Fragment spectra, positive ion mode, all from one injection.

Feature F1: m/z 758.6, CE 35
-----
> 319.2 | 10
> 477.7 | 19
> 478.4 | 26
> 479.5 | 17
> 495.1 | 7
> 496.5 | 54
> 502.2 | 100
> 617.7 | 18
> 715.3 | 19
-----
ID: Ion formula probably C42H81NO8P+. The call may need more than this one scan. Elutes at 38.2 min.

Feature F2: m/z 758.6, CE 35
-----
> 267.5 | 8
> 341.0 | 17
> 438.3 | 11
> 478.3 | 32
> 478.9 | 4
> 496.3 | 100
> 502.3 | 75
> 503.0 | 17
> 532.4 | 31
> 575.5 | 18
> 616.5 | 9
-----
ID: Ion formula probably C42H81NO8P+. The call may need more than this one scan. (p = 0.76). Elutes at 38.1 min.

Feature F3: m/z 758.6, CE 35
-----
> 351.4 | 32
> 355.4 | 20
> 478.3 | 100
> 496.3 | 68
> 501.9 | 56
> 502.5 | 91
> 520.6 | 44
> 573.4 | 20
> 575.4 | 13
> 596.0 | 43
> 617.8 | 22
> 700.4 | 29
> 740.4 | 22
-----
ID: Ion formula probably C42H81NO8P+. The call may need more than this one scan. Elutes at 38.8 min.

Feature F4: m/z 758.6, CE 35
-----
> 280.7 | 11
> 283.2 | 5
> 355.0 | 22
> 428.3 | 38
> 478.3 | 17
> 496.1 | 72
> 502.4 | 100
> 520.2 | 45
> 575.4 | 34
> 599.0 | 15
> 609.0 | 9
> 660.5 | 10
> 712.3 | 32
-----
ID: Ion formula probably C42H81NO8P+. The call may need more than this one scan. Elutes at 38.3 min.

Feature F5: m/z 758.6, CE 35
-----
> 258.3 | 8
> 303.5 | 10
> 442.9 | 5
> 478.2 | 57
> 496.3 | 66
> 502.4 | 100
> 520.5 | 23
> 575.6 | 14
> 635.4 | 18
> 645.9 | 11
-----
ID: Ion formula probably C42H81NO8P+. The call may need more than this one scan. Elutes at 38.5 min.

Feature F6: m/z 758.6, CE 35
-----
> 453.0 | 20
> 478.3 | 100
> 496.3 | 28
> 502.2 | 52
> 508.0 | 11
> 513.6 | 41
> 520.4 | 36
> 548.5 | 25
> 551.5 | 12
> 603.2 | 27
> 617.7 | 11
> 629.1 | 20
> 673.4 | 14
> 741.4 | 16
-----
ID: Ion formula probably C42H81NO8P+. The call may need more than this one scan. Elutes at 38.9 min.

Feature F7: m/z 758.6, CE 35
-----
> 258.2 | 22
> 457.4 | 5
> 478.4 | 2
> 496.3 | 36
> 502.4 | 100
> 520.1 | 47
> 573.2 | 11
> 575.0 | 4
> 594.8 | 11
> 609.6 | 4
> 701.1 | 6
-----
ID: Ion formula probably C42H81NO8P+. The call may need more than this one scan. (p = 0.76). Elutes at 38.5 min.

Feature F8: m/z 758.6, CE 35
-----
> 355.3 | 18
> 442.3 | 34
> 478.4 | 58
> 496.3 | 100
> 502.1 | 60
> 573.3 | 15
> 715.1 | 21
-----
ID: Ion formula probably C42H81NO8P+. The call may need more than this one scan. (p = 0.76). Elutes at 38.4 min.

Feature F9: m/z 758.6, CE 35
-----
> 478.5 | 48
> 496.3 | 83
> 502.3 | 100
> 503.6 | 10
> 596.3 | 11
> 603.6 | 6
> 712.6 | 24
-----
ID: Ion formula probably C42H81NO8P+. The call may need more than this one scan. Elutes at 38.7 min.

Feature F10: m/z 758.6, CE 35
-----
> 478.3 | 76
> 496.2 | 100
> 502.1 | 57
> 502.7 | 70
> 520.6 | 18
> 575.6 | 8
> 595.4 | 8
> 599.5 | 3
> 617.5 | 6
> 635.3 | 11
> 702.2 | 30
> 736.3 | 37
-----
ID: Ion formula probably C42H81NO8P+. The call may need more than this one scan. Elutes at 38.3 min.

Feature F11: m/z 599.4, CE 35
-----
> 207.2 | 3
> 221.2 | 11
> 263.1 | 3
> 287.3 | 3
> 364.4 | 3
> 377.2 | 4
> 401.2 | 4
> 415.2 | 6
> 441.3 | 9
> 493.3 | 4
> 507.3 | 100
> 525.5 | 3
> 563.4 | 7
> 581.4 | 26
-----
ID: Ion formula probably C40H55O4+. The call may need more than this one scan. Elutes at 38.3 min.

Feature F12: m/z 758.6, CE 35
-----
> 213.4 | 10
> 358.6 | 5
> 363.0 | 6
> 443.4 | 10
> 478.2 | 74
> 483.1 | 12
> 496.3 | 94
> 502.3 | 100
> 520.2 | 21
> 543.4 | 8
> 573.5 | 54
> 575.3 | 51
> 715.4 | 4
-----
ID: Ion formula probably C42H81NO8P+. The call may need more than this one scan. Elutes at 38.8 min.

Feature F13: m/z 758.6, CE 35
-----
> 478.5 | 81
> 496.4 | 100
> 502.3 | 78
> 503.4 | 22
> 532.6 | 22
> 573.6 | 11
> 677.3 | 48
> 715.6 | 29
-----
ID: Ion formula probably C42H81NO8P+. The call may need more than this one scan. Elutes at 38.9 min.

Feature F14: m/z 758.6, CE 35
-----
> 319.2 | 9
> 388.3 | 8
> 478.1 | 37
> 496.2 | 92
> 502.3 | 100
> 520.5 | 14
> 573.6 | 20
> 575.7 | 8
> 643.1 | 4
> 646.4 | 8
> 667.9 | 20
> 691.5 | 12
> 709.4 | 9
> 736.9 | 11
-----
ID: Ion formula probably C42H81NO8P+. The call may need more than this one scan. Elutes at 38.8 min.

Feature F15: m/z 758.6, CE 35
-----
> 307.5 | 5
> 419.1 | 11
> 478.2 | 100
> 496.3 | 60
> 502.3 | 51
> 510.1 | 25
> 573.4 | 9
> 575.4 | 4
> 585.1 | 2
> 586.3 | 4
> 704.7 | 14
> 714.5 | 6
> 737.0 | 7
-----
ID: Ion formula probably C42H81NO8P+. The call may need more than this one scan. Elutes at 38.2 min.

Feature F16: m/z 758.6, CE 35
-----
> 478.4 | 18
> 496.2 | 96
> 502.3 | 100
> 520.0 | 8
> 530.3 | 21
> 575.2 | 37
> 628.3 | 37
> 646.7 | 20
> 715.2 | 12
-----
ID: Ion formula probably C42H81NO8P+. The call may need more than this one scan. Elutes at 38.6 min.

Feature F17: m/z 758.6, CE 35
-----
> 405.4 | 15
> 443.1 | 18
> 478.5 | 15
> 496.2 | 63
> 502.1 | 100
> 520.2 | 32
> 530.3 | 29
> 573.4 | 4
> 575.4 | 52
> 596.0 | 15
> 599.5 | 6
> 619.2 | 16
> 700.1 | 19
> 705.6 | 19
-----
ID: Ion formula probably C42H81NO8P+. The call may need more than this one scan. Elutes at 38.3 min.

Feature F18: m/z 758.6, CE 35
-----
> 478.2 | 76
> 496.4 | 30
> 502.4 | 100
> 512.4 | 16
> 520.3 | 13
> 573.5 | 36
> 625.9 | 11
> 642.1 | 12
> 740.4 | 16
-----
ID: Ion formula probably C42H81NO8P+. The call may need more than this one scan. (p = 0.76). Elutes at 38.2 min.

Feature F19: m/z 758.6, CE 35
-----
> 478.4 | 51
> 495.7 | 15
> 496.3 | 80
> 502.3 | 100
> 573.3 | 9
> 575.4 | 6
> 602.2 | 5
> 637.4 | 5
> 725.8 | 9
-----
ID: Ion formula probably C42H81NO8P+. The call may need more than this one scan. (p = 0.76). Elutes at 38.9 min.

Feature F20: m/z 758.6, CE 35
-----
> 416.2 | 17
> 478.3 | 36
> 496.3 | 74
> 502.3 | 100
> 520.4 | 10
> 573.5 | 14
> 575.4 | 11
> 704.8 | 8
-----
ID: Ion formula probably C42H81NO8P+. The call may need more than this one scan. Elutes at 38.2 min.

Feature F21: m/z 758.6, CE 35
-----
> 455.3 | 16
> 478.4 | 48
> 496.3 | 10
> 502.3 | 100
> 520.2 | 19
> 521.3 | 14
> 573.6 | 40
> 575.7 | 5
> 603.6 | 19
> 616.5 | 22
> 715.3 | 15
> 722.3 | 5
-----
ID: Ion formula probably C42H81NO8P+. The call may need more than this one scan. (p = 0.76). Elutes at 38.6 min.

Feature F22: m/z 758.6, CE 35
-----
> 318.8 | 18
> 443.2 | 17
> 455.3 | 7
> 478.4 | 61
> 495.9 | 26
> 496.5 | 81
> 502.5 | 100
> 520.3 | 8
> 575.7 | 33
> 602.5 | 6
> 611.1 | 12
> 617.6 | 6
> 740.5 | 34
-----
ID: Ion formula probably C42H81NO8P+. The call may need more than this one scan. (p = 0.76). Elutes at 38.7 min.

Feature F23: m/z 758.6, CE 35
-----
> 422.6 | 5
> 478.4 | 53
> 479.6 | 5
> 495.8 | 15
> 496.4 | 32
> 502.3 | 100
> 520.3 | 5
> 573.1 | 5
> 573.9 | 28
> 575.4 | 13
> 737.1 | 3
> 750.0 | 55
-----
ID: Ion formula probably C42H81NO8P+. The call may need more than this one scan. (p = 0.76). Elutes at 38.8 min.

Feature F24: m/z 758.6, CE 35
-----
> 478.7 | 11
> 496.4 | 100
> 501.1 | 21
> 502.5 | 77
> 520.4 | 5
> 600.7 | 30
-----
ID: Ion formula probably C42H81NO8P+. The call may need more than this one scan. Elutes at 38.4 min.

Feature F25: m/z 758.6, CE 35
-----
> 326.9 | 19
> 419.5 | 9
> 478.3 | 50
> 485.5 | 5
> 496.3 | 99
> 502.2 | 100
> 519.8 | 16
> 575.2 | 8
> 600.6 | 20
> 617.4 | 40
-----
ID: Ion formula probably C42H81NO8P+. The call may need more than this one scan. Elutes at 38.6 min.

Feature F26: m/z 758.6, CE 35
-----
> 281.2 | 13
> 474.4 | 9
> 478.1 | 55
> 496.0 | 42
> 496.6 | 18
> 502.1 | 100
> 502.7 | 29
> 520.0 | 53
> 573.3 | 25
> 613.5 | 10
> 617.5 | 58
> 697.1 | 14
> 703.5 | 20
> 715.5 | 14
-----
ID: Ion formula probably C42H81NO8P+. The call may need more than this one scan. Elutes at 38.7 min.

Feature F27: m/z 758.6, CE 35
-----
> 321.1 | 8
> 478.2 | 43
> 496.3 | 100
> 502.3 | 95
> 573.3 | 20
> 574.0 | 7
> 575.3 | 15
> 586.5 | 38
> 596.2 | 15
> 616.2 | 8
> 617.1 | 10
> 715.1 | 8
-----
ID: Ion formula probably C42H81NO8P+. The call may need more than this one scan. Elutes at 38.5 min.

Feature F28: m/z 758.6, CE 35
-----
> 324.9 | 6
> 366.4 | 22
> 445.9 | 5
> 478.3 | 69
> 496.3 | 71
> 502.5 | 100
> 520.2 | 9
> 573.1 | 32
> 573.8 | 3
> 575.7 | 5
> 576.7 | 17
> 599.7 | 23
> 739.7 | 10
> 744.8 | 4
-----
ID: Ion formula probably C42H81NO8P+. The call may need more than this one scan. (p = 0.76). Elutes at 38.3 min.

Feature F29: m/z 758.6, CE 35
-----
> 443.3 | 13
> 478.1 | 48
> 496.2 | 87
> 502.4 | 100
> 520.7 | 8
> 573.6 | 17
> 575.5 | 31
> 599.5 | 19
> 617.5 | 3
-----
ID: Ion formula probably C42H81NO8P+. The call may need more than this one scan. (p = 0.76). Elutes at 38.6 min.

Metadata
Species named by the depositors: Spinacia oleracea
Instrument: LTQ-FT (Thermo Fisher Scientific)
Run details: tissue: leaf; cultivar: Kurohaminstarland; organism: Spinacia oleracea
Project: Comparison of leaf metabolites among spinach varieties
